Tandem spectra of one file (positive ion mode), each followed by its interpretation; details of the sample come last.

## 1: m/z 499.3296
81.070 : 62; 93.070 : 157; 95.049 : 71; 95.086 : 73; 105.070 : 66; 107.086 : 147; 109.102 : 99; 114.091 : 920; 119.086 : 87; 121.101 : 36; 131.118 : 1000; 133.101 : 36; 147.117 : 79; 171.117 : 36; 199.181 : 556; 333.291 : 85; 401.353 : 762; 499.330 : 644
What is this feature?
Fragments with one fitting formula: 147.117 C11H15+, 131.118 C6H15N2O+, 119.086 C9H11+, 114.091 C6H12NO+, 109.102 C8H13+, 107.086 C8H11+, 105.070 C8H9+, 95.086 C7H11+, 95.049 C6H7O+, 93.070 C7H9+, 81.070 C6H9+. Formula: undetermined. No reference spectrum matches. Elutes at 7.0 min.

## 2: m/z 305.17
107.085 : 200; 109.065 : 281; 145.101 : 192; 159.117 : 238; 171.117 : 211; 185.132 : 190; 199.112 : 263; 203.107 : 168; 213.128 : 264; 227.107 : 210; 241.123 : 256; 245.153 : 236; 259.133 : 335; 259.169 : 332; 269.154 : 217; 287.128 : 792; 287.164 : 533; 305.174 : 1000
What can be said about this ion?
Fragments with one fitting formula: 171.117 C13H15+, 159.117 C12H15+, 109.065 C7H9O+, 107.085 C8H11+. Formula: undetermined. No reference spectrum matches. Elutes at 7.0 min.

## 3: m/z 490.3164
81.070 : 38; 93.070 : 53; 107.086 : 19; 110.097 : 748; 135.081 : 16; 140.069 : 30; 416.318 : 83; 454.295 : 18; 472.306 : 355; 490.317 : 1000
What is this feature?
Fragments with one fitting formula: 110.097 C7H12N+, 93.070 C7H9+, 81.070 C6H9+. Formula: undetermined. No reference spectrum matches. Elutes at 7.0 min.

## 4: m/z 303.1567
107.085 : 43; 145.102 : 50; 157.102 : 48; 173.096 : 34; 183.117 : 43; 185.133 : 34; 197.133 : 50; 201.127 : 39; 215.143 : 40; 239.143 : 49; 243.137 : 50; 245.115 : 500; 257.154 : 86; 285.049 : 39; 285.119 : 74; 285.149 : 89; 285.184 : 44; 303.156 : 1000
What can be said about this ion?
Fragments with one fitting formula: 107.085 C8H11+. Formula: undetermined. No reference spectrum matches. Elutes at 7.0 min.

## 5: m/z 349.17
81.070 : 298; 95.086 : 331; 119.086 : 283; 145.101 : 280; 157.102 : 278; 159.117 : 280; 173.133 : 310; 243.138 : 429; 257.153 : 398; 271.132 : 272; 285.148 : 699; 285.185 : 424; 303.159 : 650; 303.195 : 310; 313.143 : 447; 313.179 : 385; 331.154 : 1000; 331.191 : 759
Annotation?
Probably not a sample metabolite as such: calcium adduct ion, CaC15H32NO3Cl+. Elutes at 7.1 min.

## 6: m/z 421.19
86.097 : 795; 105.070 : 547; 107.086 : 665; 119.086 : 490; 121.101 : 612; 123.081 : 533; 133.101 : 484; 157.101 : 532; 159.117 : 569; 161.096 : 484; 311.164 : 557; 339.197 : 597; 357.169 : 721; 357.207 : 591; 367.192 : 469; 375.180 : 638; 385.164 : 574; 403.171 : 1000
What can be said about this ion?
Fragments with one fitting formula: 159.117 C12H15+, 133.101 C10H13+, 123.081 C8H11O+, 121.101 C9H13+, 119.086 C9H11+, 107.086 C8H11+, 105.070 C8H9+, 86.097 C5H12N+. Often a marker: 86.097 (leucine or isoleucine immonium); isomers are possible. Formula: undetermined. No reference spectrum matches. Elutes at 7.1 min.

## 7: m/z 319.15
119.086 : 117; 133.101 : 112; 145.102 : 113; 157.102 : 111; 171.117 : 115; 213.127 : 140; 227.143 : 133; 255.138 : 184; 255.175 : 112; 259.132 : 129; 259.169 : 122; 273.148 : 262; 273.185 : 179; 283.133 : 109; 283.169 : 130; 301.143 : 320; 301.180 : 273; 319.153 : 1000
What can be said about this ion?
Fragments with one fitting formula: 133.101 C10H13+, 119.086 C9H11+. Formula: undetermined. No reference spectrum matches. Elutes at 7.1 min.

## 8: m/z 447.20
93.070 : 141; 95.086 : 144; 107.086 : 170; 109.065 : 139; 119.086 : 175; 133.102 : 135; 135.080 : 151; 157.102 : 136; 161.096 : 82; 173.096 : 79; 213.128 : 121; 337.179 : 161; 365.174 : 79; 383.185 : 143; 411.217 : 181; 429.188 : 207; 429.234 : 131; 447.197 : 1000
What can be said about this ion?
Fragments with one fitting formula: 135.080 C9H11O+, 133.102 C10H13+, 119.086 C9H11+, 109.065 C7H9O+, 107.086 C8H11+, 95.086 C7H11+, 93.070 C7H9+. Formula: undetermined. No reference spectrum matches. Elutes at 7.1 min.

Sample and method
Source given for the study: environmental samples
Instrument: Q Exactive
Preparation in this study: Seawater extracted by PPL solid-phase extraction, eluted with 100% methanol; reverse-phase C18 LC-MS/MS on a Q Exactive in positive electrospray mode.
Run details: material: seawater dissolved organic matter; extract: PPL solid-phase extraction, methanol elution; method: C18 reverse phase, positive ESI, Q Exactive
Project: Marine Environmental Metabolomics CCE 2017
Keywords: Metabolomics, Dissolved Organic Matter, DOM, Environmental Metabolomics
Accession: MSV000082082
